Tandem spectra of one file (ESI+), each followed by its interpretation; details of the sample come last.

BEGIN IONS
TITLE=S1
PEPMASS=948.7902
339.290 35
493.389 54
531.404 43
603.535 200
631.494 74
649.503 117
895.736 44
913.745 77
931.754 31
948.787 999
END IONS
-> Ion formula probably C57H106NO9+. Another ion of the same compound would help confirm this. Confidence 0.55. Observed at 8.7 min.

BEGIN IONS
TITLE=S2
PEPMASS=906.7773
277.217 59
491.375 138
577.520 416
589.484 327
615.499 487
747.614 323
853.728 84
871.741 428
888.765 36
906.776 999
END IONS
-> Fragment formulas: 871.741 C55H99O7+, 589.484 C37H65O5+, 577.520 C37H69O4+. Ion formula C55H104NO8+; adduct and structure open. Confidence 0.99. Observed at 8.8 min.

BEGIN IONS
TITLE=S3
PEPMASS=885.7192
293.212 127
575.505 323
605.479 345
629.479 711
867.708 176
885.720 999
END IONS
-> Ion formula probably C53H98NaO8+. Observed at 8.8 min.

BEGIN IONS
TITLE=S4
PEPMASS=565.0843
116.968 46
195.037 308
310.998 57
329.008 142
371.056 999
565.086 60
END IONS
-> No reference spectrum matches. Formula candidates: C27H22N2O8PS+ 0.15. Observed at 8.8 min.

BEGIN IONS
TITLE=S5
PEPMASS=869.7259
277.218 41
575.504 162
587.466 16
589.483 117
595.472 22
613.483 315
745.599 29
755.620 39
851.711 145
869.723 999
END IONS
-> Assigned ions: 851.711 C55H95O6+, 755.620 C48H83O6+, 613.483 C39H65O5+, 589.483 C37H65O5+, 575.504 C37H67O4+, 277.218 C18H29O2+. Ion formula probably C55H97O7+. Observed at 8.6 min.

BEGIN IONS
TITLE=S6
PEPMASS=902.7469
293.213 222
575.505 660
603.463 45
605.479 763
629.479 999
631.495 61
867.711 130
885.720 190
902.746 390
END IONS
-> Assigned ions: 629.479 C39H65O6+, 605.479 C37H65O6+. Ion formula probably C55H100NO8+. Observed at 8.7 min.

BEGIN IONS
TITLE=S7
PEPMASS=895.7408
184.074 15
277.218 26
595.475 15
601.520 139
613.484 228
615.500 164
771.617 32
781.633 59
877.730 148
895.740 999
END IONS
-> Fragments: 877.730 C57H97O6+, 615.500 C39H67O5+, 613.484 C39H65O5+. Ion formula probably C57H99O7+. Observed at 8.6 min.

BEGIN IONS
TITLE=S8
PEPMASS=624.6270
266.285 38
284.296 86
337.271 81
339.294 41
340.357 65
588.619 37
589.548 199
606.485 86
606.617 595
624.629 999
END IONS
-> Ion formula probably C40H82NO3+. A better scan would help confirm this. Observed at 8.7 min.

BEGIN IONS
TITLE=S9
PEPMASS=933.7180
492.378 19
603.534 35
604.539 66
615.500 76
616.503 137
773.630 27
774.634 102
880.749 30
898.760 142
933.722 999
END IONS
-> Ion formula C57H98NaO8+; adduct and structure open. Likely class: Glycerolipids. Another ion of the same compound would help confirm this. Confidence 0.92. Observed at 8.8 min.

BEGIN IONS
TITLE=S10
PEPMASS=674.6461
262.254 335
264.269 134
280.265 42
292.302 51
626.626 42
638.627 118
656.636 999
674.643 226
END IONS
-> Peaks explained: 656.636 C44H82NO2+, 638.627 C44H80NO+, 264.269 C18H34N+, 262.254 C18H32N+. A weak lead: Cer 44:3;O2, C44H83NO3, [M+H]+. Confidence 0.54. Observed at 8.6 min.

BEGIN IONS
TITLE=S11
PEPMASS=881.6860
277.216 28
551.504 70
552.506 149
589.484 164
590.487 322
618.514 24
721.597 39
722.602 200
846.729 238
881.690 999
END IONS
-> Ion formula probably C53H94NaO8+. Observed at 8.7 min.

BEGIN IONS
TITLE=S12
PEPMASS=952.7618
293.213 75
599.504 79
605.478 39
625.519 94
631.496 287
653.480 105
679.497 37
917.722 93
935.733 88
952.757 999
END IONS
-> Ion formula probably C57H103NNaO8+. Another ion of the same compound would help confirm this. Confidence 0.88. Observed at 8.7 min.

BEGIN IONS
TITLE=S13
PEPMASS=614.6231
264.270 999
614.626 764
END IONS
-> Ion formula probably C42H80NO+. Confidence 0.68. Observed at 8.9 min.

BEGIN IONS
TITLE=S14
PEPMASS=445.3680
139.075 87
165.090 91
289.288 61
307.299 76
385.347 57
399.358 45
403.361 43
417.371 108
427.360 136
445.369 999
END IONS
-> Ion formula probably C29H49O3+. A better scan would help confirm this. Observed at 8.8 min.

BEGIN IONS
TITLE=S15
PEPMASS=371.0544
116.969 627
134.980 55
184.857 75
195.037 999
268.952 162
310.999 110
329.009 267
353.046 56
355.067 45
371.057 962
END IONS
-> Reads as metal adduct ion. Confidence 0.78. Observed at 8.9 min.

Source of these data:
Study organism: Homo sapiens/Rattus norvegicus
Method: QTOF positive mode
Data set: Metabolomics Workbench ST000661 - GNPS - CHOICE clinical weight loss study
